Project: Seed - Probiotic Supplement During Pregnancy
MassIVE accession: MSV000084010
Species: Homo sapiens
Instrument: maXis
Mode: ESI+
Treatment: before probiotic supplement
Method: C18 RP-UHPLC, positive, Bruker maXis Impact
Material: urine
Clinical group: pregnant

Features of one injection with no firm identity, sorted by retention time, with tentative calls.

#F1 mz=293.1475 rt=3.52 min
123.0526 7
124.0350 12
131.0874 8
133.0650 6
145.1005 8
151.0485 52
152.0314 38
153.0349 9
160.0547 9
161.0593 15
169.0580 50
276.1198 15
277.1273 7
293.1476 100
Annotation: Tentatively the lipid FA 8:1 amide of glutamine (C13H22N2O4, [M+Na]+). (p = 0.54).
Annotated peaks: 123.0526: C4H8N2NaO+; 133.0650: C9H9O+; 145.1005: C11H13+; 151.0485: C5H8N2NaO2+; 152.0314: C5H7NNaO3+; 161.0593: C10H9O2+; 169.0580: C5H10N2NaO3+; 293.1476: C13H22N2NaO4+ (precursor)

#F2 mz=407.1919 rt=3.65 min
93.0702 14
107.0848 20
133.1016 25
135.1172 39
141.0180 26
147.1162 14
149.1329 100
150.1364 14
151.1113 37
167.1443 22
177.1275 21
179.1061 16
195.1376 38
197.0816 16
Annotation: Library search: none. No formula scored well. Small ions: 149.1329 C11H17+, 135.1172 C10H15+, 133.1016 C10H13+, 93.0702 C7H9+.

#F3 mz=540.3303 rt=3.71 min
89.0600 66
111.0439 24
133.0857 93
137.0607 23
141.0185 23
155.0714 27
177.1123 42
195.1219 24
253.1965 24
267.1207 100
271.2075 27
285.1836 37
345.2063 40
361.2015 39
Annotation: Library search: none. No formula scored well. Small ions: 141.0185 C6H5O4+, 133.0857 C6H13O3+, 111.0439 C6H7O2+, 89.0600 C4H9O2+. Often a marker: 133.0857 (polyethylene glycol unit), 89.0600 (polyethylene glycol unit); isomers are possible.

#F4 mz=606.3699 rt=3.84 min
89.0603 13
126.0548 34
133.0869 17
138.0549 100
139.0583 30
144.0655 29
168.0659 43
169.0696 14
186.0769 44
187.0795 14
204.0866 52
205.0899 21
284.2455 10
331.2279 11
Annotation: Best ion formula, uncertain: C26H56NO14+. This spectrum alone may not be enough to confirm it. (p = 0.65).
Annotated peaks: 89.0603: C4H9O2+; 133.0869: C6H13O3+; 168.0659: C8H10NO3+; 186.0769: C8H12NO4+; 204.0866: C8H14NO5+; 331.2279: C21H31O3+

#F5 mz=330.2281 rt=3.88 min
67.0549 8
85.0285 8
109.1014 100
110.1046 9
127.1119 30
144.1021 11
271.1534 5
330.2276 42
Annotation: Ion C17H32NO5+, likely [M+H]+ of C17H31NO5; structure open. (p = 0.89).
Annotated peaks: 67.0549: C5H7+; 85.0285: C4H5O2+; 109.1014: C8H13+; 127.1119: C8H15O+; 144.1021: C7H14NO2+; 330.2276: C17H32NO5+ (precursor)

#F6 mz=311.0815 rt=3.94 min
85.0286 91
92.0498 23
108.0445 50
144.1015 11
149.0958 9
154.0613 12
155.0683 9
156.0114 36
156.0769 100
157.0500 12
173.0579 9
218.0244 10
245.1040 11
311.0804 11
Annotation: [M+H]+ of C12H14N4O4S; best candidate, uncertain: Sulfadimethoxine, COc1cc(NS(=O)(=O)c2ccc(N)cc2)nc(OC)n1. (p = 0.58).
Structure candidates for C12H14N4O4S [M+H]+, most likely first: Sulfadimethoxine, COc1cc(NS(=O)(=O)c2ccc(N)cc2)nc(OC)n1: 0.58; sulphamoprine, COc1cc(OC)nc(NS(=O)(=O)c2ccc(N)cc2)n1: 0.15; Sulfadoxine, COc1ncnc(NS(=O)(=O)c2ccc(N)cc2)c1OC: 0.10; none of these: 0.17
Annotated peaks: 85.0286: C4H5O2+; 92.0498: C6H6N+; 108.0445: C6H6NO+; 149.0958: C10H13O+; 154.0613: C6H8N3O2+; 156.0114: C6H6NO2S+; 156.0769: C6H10N3O2+; 157.0500: C7H9O4+; 245.1040: C12H13N4O2+; 311.0804: C12H15N4O4S+ (precursor)

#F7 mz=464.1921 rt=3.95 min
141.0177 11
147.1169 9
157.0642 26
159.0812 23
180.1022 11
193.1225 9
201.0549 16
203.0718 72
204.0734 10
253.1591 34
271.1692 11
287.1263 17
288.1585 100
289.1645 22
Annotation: Best ion formula, uncertain: C23H30NO9+.

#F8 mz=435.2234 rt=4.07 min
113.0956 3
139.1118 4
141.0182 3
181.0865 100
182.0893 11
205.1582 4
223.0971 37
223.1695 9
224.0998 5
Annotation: Best ion formula, uncertain: C20H35O10+. (p = 0.84).
Annotated peaks: 139.1118: C9H15O+; 181.0865: C10H13O3+; 223.0971: C12H15O4+; 223.1695: C14H23O2+
